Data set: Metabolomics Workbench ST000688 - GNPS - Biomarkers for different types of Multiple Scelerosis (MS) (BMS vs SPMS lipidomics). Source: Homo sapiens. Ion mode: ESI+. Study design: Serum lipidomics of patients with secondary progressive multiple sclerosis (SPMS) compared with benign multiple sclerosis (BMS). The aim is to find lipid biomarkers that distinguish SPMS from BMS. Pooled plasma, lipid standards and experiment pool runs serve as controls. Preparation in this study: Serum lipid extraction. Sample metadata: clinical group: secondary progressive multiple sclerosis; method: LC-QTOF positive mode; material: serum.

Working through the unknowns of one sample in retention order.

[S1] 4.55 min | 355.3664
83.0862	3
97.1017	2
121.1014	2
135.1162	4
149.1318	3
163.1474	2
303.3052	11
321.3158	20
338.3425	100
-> Best ion formula, uncertain: C22H47N2O+.
Peak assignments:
- 135.1162 C10H15+
- 338.3425 C22H44NO+ (loss of NH3)

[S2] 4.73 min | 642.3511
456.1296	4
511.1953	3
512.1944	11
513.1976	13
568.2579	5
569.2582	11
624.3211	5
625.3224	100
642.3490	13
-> Precursor loses NH3 to 625.3224. Candidate ion formulas, none certain: C36H47F3N3O4+ (94% of fragment height); C39H46F2N3O3+ (94% of fragment height).

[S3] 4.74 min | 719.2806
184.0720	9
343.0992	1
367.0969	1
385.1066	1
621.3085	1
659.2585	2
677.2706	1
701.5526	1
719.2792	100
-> Precursor loses C2H2O to 677.2706, C2H4O2 to 659.2585.

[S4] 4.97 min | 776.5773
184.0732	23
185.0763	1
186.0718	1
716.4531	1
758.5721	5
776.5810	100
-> A weak lead: PC 34:1;O, C42H82NO9P, [M+H]+. This scan alone may not settle the call.
Peak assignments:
- 184.0732 C5H15NO4P+
- 758.5721 C42H81NO8P+ (loss of H2O)
- 776.5810 C42H83NO9P+ (precursor)

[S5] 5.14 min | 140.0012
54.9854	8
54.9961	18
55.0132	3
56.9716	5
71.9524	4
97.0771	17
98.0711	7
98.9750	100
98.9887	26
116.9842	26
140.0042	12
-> Likely inorganic or metal-containing ion.

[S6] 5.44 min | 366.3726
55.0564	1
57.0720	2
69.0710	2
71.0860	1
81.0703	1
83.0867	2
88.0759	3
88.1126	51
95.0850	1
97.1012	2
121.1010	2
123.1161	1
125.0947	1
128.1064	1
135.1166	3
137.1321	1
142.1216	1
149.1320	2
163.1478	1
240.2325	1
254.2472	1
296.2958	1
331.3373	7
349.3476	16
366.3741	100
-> [M+H]+ of C24H47NO; a weak lead is N-pentylnonadec-9-enamide, CCCCCCCCCC=CCCCCCCCC(=O)NCCCCC or something close to it.
Peak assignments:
- 69.0710 C5H9+
- 83.0867 C6H11+
- 88.0759 C4H10NO+
- 88.1126 C5H14N+
- 97.1012 C7H13+
- 121.1010 C9H13+
- 135.1166 C10H15+
- 149.1320 C11H17+
- 331.3373 C24H43+ (loss of H2O + NH3)
- 349.3476 C24H45O+ (loss of NH3)
- 366.3741 C24H48NO+ (precursor)
Structure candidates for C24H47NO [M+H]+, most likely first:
- N-pentylnonadec-9-enamide, CCCCCCCCCC=CCCCCCCCC(=O)NCCCCC (0.15)
- none of these (0.85)

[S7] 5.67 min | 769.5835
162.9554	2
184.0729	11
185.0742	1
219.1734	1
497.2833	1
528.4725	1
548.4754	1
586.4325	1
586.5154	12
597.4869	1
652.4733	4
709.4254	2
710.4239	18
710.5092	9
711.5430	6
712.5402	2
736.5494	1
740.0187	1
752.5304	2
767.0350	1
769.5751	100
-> Best ion formula, uncertain: C41H83N2NaO7P+. This ion alone may not settle the call.
Peak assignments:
- 528.4725 C33H63NNaO2+
- 652.4733 C35H68NNaO6P+ (loss of C6H15NO)
- 710.5092 C38H74NNaO7P+ (loss of C3H9N)
- 769.5751 C41H83N2NaO7P+ (precursor)

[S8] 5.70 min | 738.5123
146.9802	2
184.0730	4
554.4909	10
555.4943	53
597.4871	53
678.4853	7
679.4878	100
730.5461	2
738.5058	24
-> A weak lead: PE 36:5, C41H72NO8P, [M+H]+.
Peak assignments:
- 554.4909 C37H64NO2+ (loss of C4H9O6P)
- 597.4871 C39H65O4+ (loss of C2H8NO4P)
- 678.4853 C39H69NO6P+ (loss of C2H4O2)
- 738.5058 C41H73NO8P+ (precursor)
